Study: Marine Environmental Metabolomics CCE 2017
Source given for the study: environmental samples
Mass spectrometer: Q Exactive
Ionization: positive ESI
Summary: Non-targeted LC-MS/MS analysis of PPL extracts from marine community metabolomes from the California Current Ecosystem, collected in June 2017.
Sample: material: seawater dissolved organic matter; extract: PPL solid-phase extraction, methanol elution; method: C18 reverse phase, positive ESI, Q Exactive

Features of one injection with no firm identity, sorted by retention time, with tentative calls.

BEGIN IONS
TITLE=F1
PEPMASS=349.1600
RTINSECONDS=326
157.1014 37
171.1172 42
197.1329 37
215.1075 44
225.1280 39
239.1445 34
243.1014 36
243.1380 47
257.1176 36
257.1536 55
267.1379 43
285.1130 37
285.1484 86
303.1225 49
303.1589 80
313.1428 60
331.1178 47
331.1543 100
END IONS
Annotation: Fragments with one fitting formula: 171.1172 C13H15+, 157.1014 C12H13+.

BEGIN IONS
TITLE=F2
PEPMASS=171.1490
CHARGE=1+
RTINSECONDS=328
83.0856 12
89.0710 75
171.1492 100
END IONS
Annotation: C9H19N2O+; most likely C9H18N2O as [M+H]+. No structure assigned.
Annotated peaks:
- 171.1492 C9H19N2O+ precursor
- 89.0710 C3H9N2O+ (loss of C6H10)
- 83.0856 C6H11+ (loss of C3H8N2O)
Candidates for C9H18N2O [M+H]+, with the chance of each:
- 2-amino-N-cyclohexylpropanamide, CC(N)C(=O)NC1CCCCC1: 0.08
- 2-(methylamino)-N-(1-methylcyclopentyl)acetamide, CNCC(=O)NC1(C)CCCC1: 0.04
- 1-Cyclohexyl-3-ethylurea, CCNC(=O)NC1CCCCC1: 0.04
- none of these: 0.84

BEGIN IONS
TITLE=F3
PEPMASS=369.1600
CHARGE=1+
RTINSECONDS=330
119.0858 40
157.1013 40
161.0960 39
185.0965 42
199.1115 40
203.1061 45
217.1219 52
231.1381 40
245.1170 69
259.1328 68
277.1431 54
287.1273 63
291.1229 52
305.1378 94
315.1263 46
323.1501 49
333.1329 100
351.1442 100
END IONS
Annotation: Likely calcium adduct ion: CaC12H31N3O5S+.

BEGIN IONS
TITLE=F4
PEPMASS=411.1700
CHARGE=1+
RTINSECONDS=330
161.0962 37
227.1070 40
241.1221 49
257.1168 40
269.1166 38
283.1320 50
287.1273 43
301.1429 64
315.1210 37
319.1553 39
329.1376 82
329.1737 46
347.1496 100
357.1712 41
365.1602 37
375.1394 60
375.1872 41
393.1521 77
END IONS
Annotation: Likely calcium adduct ion: CaC16H34NO6Cl+.

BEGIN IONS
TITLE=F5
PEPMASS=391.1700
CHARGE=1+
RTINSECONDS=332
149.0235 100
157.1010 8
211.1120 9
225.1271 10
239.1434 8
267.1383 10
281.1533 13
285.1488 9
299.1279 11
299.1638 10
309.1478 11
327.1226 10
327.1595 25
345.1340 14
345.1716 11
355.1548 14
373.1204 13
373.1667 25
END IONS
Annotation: Likely calcium adduct ion: CaC16H33NO5S+.

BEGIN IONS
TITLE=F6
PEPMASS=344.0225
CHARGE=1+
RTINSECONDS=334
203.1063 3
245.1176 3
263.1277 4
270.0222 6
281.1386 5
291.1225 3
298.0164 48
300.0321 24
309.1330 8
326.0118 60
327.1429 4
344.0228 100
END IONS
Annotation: C16H10NO6S+; most likely C16H9NO6S as [M+H]+. No structure assigned.
Annotated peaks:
- 344.0228 C16H10NO6S+ precursor
- 300.0321 C15H10NO4S+ (loss of CO2)
- 298.0164 C15H8NO4S+ (loss of CH2O2)
- 270.0222 C14H8NO3S+ (loss of C2H2O3)

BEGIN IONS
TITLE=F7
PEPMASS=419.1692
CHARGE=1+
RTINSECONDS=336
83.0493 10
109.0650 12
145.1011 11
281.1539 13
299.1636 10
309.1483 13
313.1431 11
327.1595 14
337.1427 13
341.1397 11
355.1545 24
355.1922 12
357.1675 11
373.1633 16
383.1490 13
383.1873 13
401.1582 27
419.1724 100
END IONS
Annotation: Best ion formula, uncertain: C22H27O8+. This scan alone may not settle the call.
Annotated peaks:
- 419.1724 C22H27O8+ precursor
- 401.1582 C22H25O7+ (loss of H2O)
- 383.1490 C22H23O6+ (loss of 2 H2O)
- 373.1633 C21H25O6+ (loss of CH2O2)
- 355.1545 C21H23O5+ (loss of CH2O2 + H2O)
- 341.1397 C20H21O5+ (loss of C2H6O3)
- 337.1427 C21H21O4+ (loss of CH6O4)
- 327.1595 C20H23O4+ (loss of C2H4O4)
- 313.1431 C19H21O4+
- 309.1483 C20H21O3+
- 299.1636 C19H23O3+
- 281.1539 C19H21O2+
- 109.0650 C7H9O+
- 83.0493 C5H7O+

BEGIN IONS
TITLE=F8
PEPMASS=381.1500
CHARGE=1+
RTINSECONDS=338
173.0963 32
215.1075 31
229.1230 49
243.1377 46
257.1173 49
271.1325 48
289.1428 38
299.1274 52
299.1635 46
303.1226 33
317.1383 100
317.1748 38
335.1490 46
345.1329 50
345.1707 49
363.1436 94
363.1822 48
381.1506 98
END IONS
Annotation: No annotation.

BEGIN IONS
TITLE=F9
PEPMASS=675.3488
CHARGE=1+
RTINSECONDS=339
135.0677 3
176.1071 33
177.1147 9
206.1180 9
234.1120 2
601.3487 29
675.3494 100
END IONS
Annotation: Losses from the precursor: C2H2O3 to 601.3487. Tentative formulas, best first: C35H51N2O11+ (score 0.14, explains 86%).

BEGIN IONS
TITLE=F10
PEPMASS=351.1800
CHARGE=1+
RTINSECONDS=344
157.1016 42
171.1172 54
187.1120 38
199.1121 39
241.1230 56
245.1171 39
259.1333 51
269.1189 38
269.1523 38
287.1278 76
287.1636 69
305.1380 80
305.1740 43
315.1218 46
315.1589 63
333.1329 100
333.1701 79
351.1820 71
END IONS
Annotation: C19H27O6+; most likely C19H26O6 as [M+H]+. No structure assigned.
Annotated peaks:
- 351.1820 C19H27O6+ precursor
- 333.1701 C19H25O5+ (loss of H2O)
- 315.1589 C19H23O4+ (loss of 2 H2O)
- 305.1740 C18H25O4+ (loss of CH2O2)
- 305.1380 C17H21O5+ (loss of C2H6O)
- 287.1636 C18H23O3+ (loss of CH2O2 + H2O)
- 287.1278 C17H19O4+ (loss of C2H8O2)
- 259.1333 C16H19O3+ (loss of C3H8O3)
- 245.1171 C15H17O3+
- 241.1230 C16H17O2+
- 199.1121 C14H15O+
- 187.1120 C13H15O+
- 171.1172 C13H15+
- 157.1016 C12H13+

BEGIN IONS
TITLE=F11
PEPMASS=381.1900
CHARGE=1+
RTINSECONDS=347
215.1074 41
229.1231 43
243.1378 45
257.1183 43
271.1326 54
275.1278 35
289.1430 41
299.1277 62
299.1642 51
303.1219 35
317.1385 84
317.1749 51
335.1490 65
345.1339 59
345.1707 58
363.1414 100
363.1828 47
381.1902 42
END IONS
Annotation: C20H29O7+; most likely C20H28O7 as [M+H]+. No structure assigned.
Annotated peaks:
- 381.1902 C20H29O7+ precursor
- 345.1707 C20H25O5+ (loss of 2 H2O)
- 335.1490 C18H23O6+ (loss of C2H6O)
- 317.1749 C19H25O4+ (loss of CH2O2 + H2O)
- 317.1385 C18H21O5+ (loss of C2H8O2)
- 303.1219 C17H19O5+ (loss of C3H10O2)
- 299.1642 C19H23O3+ (loss of CH6O4)
- 299.1277 C18H19O4+ (loss of C2H10O3)
- 289.1430 C17H21O4+ (loss of C3H8O3)
- 275.1278 C16H19O4+
- 271.1326 C17H19O3+
- 243.1378 C16H19O2+
- 229.1231 C15H17O2+
- 215.1074 C14H15O2+

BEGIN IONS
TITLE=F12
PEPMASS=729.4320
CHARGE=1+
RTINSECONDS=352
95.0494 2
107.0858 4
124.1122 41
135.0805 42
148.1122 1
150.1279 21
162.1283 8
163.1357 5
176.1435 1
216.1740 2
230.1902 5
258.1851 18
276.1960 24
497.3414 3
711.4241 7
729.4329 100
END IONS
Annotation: Best ion formula, uncertain: C40H61N2O10+.
Annotated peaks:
- 729.4329 C40H61N2O10+ precursor
- 711.4241 C40H59N2O9+ (loss of H2O)
- 276.1960 C17H26NO2+
- 258.1851 C17H24NO+
- 230.1902 C16H24N+
- 216.1740 C15H22N+
- 163.1357 C11H17N+•
- 162.1283 C11H16N+
- 150.1279 C10H16N+
- 135.0805 C9H11O+
- 124.1122 C8H14N+
- 107.0858 C8H11+

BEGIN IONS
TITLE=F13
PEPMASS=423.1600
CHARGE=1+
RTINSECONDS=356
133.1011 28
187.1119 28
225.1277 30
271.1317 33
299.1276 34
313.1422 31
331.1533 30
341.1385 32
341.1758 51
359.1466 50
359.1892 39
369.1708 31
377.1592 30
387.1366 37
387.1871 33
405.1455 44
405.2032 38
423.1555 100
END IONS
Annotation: Likely calcium adduct ion: CaC16H33NO7S+. This scan alone may not settle the call.

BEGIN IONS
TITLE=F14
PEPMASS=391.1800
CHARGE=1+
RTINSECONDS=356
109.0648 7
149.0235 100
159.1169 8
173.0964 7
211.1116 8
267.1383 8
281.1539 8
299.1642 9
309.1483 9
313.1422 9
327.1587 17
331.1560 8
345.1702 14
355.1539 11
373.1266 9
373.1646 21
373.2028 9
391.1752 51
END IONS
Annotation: Likely calcium adduct ion: CaC17H34NO4Cl+.

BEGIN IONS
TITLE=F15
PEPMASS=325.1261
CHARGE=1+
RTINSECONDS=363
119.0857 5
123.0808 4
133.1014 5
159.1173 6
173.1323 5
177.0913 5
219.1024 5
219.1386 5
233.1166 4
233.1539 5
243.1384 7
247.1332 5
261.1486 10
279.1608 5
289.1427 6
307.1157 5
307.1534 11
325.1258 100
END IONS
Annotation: Losses from the precursor: H2O to 307.1157. Fragments with one fitting formula: 173.1323 C13H17+, 159.1173 C12H15+, 133.1014 C10H13+, 123.0808 C8H11O+, 119.0857 C9H11+.
